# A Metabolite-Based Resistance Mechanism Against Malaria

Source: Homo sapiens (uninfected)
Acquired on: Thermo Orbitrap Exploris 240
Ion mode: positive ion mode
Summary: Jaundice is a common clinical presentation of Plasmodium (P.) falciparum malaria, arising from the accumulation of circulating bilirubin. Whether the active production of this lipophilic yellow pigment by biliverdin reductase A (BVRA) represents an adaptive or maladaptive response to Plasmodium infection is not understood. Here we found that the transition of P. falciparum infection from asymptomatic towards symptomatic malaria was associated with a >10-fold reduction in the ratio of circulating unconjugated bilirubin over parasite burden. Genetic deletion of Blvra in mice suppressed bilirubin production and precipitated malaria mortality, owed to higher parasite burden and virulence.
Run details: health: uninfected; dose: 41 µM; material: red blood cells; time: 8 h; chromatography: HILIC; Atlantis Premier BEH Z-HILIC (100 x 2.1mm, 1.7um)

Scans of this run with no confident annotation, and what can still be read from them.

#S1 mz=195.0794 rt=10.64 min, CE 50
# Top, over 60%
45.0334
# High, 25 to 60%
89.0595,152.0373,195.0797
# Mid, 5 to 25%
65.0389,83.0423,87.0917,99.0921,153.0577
Likely 2-piperazin-1-ylethanesulfonic acid, O=S(=O)(O)CCN1CCNCC1 (C6H14N2O3S, [M+H]+). Likely class: Diazinanes. Confidence 0.73. The spectrum may be mixed.
Chance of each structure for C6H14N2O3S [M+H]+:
- 2-piperazin-1-ylethanesulfonic acid, O=S(=O)(O)CCN1CCNCC1: 0.73
- none of these: 0.27
Annotated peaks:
- 195.0797: C6H15N2O3S+ precursor
- 153.0577: C5H13O3S+ (loss of CH2N2)
- 152.0373: C4H10NO3S+ (loss of C2H5N)
- 99.0921: C5H11N2+ (piece *CN1CCNCC1)
- 89.0595: C4H9O2+ (loss of C2H6N2OS)
- 87.0917: C4H11N2+ (piece *N1CCNCC1)
- 65.0389: C5H5+ (loss of CH10N2O3S)
- 45.0334: C2H5O+ (loss of C4H10N2O2S)

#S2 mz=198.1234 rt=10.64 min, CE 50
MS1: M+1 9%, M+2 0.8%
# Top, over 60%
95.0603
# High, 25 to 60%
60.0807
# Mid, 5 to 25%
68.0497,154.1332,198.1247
Likely Hercynine, C[N+](C)(C)C(Cc1cnc[nH]1)C(=O)[O-] (C9H15N3O2, [M+H]+). Likely class: Carboxylic acids and derivatives. Confidence 0.71.
Chance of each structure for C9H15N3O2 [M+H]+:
- Hercynine, C[N+](C)(C)C(Cc1cnc[nH]1)C(=O)[O-]: 0.71
- none of these: 0.29
Annotated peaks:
- 198.1247: C9H16N3O2+ precursor
- 154.1332: C8H16N3+ (loss of CO2)
- 95.0603: C5H7N2+ (loss of C4H9NO2)
- 68.0497: C4H6N+ (loss of C5H10N2O2)
- 60.0807: C3H10N+ protonated trimethylamine

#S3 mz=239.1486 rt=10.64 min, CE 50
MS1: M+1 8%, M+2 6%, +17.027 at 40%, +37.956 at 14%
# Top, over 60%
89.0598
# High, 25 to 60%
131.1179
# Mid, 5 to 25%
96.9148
Tentatively pentaethylene glycol, OCCOCCOCCOCCOCCO (C10H22O6, [M+H]+). Confidence 0.52.
Chance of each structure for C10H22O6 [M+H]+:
- pentaethylene glycol, OCCOCCOCCOCCOCCO: 0.52
- none of these: 0.48
Annotated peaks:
- 89.0598: C4H9O2+ (loss of C6H14O4)

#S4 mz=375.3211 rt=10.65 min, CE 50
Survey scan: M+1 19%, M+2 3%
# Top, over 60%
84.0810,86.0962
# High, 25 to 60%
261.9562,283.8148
Tentative composition C20H43N2O4+. Confidence 0.59.
Annotated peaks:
- 86.0962: C5H12N+
- 84.0810: C5H10N+

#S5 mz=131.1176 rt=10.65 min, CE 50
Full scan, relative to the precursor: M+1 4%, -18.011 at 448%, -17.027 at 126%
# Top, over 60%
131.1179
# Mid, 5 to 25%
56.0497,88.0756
Likely formula C6H14N2O ([M+H]+, ion C6H15N2O+). This scan alone may not settle the call. Confidence 0.80.
Chance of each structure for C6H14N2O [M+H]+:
- 1-Piperazineethanol, OCCN1CCNCC1: 0.08
- 1-(3-aminoprop-2-enylamino)propan-2-ol, CC(O)CNCC=CN: 0.03
- none of these: 0.89
Annotated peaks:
- 131.1179: C6H15N2O+ precursor
- 88.0756: C4H10NO+ (loss of C2H5N)
- 56.0497: C3H6N+ (loss of C3H9NO)

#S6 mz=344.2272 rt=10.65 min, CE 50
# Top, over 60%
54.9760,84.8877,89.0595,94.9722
Likely heptaethylene glycol, OCCOCCOCCOCCOCCOCCOCCO (C14H30O8, [M+NH4]+). The spectrum may be mixed.

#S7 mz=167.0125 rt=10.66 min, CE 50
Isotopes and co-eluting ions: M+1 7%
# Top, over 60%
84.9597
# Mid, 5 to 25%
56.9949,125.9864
Reads as inorganic or metal-containing ion. This scan alone may not settle the call. Confidence 0.78.

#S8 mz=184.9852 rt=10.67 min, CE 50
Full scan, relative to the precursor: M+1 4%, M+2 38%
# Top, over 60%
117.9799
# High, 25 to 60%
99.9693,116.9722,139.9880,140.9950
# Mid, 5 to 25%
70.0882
Reads as inorganic or metal-containing ion. Confidence 0.80.

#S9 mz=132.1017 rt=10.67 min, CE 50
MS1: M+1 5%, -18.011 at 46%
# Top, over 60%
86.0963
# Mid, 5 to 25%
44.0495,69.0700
Likely Leucine, CC(C)CC(N)C(=O)O or a close isomer (C6H13NO2, [M+H]+). Likely class: Carboxylic acids and derivatives. Confidence 0.82.
Chance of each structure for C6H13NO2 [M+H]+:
- Leucine, CC(C)CC(N)C(=O)O: 0.82
- none of these: 0.18
Annotated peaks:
- 86.0963: C5H12N+ (loss of CH2O2)
- 69.0700: C5H9+ (loss of CH5NO2)
- 44.0495: C2H6N+ (loss of C4H8O2)

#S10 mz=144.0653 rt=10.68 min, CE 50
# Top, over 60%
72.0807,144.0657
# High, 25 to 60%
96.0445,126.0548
Likely formula C6H9NO3 ([M+H]+, ion C6H10NO3+). Confidence 0.83. The spectrum may be mixed.
Chance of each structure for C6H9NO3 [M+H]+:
- Trimethadione, CN1C(=O)OC(C)(C)C1=O: 0.38
- none of these: 0.62
Annotated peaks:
- 144.0657: C6H10NO3+ precursor
- 126.0548: C6H8NO2+ (loss of H2O)
- 96.0445: C5H6NO+ (loss of CH4O2)
- 72.0807: C4H10N+ (loss of C2O3)

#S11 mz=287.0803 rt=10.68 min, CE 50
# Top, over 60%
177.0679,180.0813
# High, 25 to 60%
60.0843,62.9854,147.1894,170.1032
Tentative composition C9H21O6P2+. This scan alone may not settle the call.

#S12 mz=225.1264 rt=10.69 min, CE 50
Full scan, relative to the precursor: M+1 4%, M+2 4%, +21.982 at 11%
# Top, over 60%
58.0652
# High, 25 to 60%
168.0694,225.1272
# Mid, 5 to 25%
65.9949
Likely formula C8H20N2O3S ([M+H]+, ion C8H21N2O3S+). Confidence 0.72.
Annotated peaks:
- 225.1272: C8H21N2O3S+ precursor
- 168.0694: C5H14NO3S+ (loss of C3H7N)
- 58.0652: C3H8N+ (loss of C5H13NO3S)

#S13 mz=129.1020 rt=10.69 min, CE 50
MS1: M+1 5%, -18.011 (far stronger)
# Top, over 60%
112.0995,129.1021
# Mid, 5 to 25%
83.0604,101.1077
Likely formula C6H12N2O ([M+H]+, ion C6H13N2O+). Confidence 0.72.
Annotated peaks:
- 129.1021: C6H13N2O+ precursor
- 101.1077: C5H13N2+ (loss of CO)
- 83.0604: C4H7N2+ (loss of C2H6O)

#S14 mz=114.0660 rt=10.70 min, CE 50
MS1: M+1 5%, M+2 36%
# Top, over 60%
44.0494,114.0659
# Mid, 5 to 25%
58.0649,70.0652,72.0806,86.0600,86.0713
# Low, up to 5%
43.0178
Likely Creatinine, CN1CC(=O)NC1=N (C4H7N3O, [M+H]+). Confidence 0.87.
Chance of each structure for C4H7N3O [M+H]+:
- Creatinine, CN1CC(=O)NC1=N: 0.87
- none of these: 0.13
Annotated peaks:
- 114.0659: C4H8N3O+ precursor
- 86.0713: C3H8N3+ (loss of CO)
- 58.0649: C3H8N+ (loss of CN2O)
- 44.0494: C2H6N+ (loss of C2H2N2O)
- 43.0178: C2H3O+ (loss of C2H5N3)

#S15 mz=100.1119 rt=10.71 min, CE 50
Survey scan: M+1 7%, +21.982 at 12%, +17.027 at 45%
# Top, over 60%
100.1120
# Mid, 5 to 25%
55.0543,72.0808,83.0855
Likely formula C6H13N ([M+H]+, ion C6H14N+). Likely class: Organonitrogen compounds. Confidence 0.88.
Chance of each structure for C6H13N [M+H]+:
- Cyclohexylamine, NC1CCCCC1: 0.12
- 2,2,3,3-tetramethylaziridine, CC1(C)NC1(C)C: 0.04
- none of these: 0.84
Annotated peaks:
- 100.1120: C6H14N+ precursor
- 83.0855: C6H11+ (loss of NH3)
- 72.0808: C4H10N+ (loss of C2H4)
- 55.0543: C4H7+ (loss of C2H7N)

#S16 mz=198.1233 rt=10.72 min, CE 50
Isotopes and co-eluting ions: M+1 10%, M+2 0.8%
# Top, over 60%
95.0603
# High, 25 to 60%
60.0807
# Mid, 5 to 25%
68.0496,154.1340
Likely Hercynine, C[N+](C)(C)C(Cc1cnc[nH]1)C(=O)[O-] (C9H15N3O2, [M+H]+). Confidence 0.71.
Chance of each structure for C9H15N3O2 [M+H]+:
- Hercynine, C[N+](C)(C)C(Cc1cnc[nH]1)C(=O)[O-]: 0.71
- none of these: 0.29
Annotated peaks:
- 154.1340: C8H16N3+ (loss of CO2)
- 95.0603: C5H7N2+ (loss of C4H9NO2)
- 68.0496: C4H6N+ (loss of C5H10N2O2)
- 60.0807: C3H10N+ protonated trimethylamine

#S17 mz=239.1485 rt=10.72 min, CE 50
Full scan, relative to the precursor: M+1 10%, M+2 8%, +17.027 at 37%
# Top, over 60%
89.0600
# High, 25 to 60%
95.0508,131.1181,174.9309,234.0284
Ion formula C10H23O6+; adduct and structure open.

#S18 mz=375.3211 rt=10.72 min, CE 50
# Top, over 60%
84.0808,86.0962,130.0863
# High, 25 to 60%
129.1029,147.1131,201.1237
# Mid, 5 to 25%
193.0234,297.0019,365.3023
Tentative composition C20H43N2O4+. This scan alone may not settle the call. Confidence 0.80. The spectrum may be mixed.
Annotated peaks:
- 201.1237: C9H17N2O3+ (loss of C11H26O)
- 147.1131: C6H15N2O2+
- 130.0863: C6H12NO2+
- 129.1029: C6H13N2O+
- 86.0962: C5H12N+
- 84.0808: C5H10N+

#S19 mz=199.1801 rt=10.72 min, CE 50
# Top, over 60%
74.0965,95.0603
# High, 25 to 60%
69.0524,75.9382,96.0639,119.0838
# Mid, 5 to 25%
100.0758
Likely formula C11H22N2O ([M+H]+, ion C11H23N2O+). Confidence 0.84. The spectrum may be mixed.
Annotated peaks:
- 100.0758: C5H10NO+ (loss of C6H13N)
- 95.0603: C5H7N2+ (loss of C6H16O)
- 74.0965: C4H12N+ (loss of C7H11NO)
